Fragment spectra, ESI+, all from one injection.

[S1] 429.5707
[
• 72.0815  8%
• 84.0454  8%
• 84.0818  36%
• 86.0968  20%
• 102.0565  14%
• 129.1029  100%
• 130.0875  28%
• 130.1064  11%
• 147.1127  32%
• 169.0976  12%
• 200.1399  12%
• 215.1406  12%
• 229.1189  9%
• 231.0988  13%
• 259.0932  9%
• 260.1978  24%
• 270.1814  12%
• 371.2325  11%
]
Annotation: Small ions: 147.1127 C6H15N2O2+, 130.0875 C6H12NO2+, 86.0968 C5H12N+, 84.0818 C5H10N+, 84.0454 C4H6NO+, 72.0815 C4H10N+. Commonly read as 86.0968 (leucine or isoleucine immonium), 84.0818 (lysine or pipecolate immonium), though other structures fit. RT 3.3 min.

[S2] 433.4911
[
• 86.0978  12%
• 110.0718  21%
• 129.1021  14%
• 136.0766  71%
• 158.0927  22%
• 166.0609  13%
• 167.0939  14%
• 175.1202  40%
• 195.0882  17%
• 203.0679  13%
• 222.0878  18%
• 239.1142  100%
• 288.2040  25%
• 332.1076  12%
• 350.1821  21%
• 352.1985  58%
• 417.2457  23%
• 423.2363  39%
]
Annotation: Small ions: 158.0927 C6H12N3O2+, 136.0766 C8H10NO+, 110.0718 C5H8N3+, 86.0978 C5H12N+. Commonly read as 136.0766 (tyrosine immonium), 110.0718 (histidine immonium), though other structures fit. RT 3.5 min.

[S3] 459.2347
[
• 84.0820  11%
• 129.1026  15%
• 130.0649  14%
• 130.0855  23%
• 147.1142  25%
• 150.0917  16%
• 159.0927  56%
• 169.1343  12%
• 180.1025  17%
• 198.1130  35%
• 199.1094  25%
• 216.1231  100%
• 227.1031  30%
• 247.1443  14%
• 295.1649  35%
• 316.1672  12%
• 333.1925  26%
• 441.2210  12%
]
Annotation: Formula candidates: C21H35N2O9+, score 0.72. The first would be C21H34N2O9 as [M+H]+. If C21H35N2O9+: assigned ions: 333.1925 C16H29O7+, 247.1443 C14H19N2O2+, 227.1031 C10H15N2O4+, 216.1231 C10H18NO4+, 199.1094 C9H15N2O3+, 198.1130 C10H16NO3+, 180.1025 C10H14NO2+, 169.1343 C9H17N2O+, 159.0927 C10H11N2+, 150.0917 C9H12NO+, 147.1142 C6H15N2O2+, 130.0649 C9H8N+, 129.1026 C6H13N2O+, 84.0820 C5H10N+. RT 3.3 min.

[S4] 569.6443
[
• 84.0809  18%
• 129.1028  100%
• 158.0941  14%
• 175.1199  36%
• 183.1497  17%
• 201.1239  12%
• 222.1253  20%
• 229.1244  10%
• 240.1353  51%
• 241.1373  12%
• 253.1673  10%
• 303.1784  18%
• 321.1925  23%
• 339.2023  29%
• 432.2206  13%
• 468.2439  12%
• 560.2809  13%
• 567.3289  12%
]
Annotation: Small ions: 84.0809 C5H10N+. Commonly read as 84.0809 (lysine or pipecolate immonium), though other structures fit. RT 3.7 min.

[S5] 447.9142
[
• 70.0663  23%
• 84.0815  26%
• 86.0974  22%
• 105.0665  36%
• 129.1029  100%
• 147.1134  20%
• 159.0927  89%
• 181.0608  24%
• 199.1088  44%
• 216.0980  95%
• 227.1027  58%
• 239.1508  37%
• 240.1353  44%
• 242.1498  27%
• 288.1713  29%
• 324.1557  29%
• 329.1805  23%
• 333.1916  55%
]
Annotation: Small ions: 159.0927 C10H11N2+, 147.1134 C6H15N2O2+, 105.0665 C3H9N2O2+, 86.0974 C5H12N+, 84.0815 C5H10N+, 70.0663 C4H8N+. Commonly read as 159.0927 (tryptophan immonium), 86.0974 (leucine or isoleucine immonium), 84.0815 (lysine or pipecolate immonium), though other structures fit. RT 3.4 min.

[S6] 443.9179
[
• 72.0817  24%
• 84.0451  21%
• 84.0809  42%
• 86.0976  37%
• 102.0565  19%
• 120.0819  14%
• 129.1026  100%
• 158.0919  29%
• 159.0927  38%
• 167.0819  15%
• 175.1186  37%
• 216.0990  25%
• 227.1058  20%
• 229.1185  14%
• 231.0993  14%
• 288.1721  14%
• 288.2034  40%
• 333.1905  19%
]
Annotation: Small ions: 159.0927 C10H11N2+, 120.0819 C8H10N+, 86.0976 C5H12N+, 84.0809 C5H10N+, 84.0451 C4H6NO+, 72.0817 C4H10N+. Commonly read as 159.0927 (tryptophan immonium), 86.0976 (leucine or isoleucine immonium), 84.0809 (lysine or pipecolate immonium), though other structures fit. RT 3.6 min.

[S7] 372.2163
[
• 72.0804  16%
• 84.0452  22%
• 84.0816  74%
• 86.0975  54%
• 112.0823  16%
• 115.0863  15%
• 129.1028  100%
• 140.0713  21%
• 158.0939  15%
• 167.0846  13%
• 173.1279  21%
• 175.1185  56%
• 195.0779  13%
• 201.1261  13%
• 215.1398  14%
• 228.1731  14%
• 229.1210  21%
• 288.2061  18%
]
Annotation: Small ions: 115.0863 C5H11N2O+, 86.0975 C5H12N+, 84.0816 C5H10N+, 84.0452 C4H6NO+, 72.0804 C4H10N+. Commonly read as 86.0975 (leucine or isoleucine immonium), 84.0816 (lysine or pipecolate immonium), 84.0452 (glutamate or glutamine fragment), though other structures fit. RT 3.6 min.

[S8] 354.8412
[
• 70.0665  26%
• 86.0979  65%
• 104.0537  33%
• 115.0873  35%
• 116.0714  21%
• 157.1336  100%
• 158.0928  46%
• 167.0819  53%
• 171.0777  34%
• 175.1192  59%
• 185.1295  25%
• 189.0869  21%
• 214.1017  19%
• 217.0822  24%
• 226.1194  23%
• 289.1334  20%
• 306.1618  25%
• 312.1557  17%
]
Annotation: Small ions: 116.0714 C5H10NO2+, 115.0873 C5H11N2O+. RT 3.6 min.

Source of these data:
Source: Homo sapiens
MS platform: maXis
Extract: ethanol-water (9:1)
Material: blood plasma
Clinical group: depression
Method: C18 reverse phase, positive ESI, Bruker maXis Impact HD
Dataset: U19 - HNRC Plasma HIV and Depression - Updated Project - ReDU
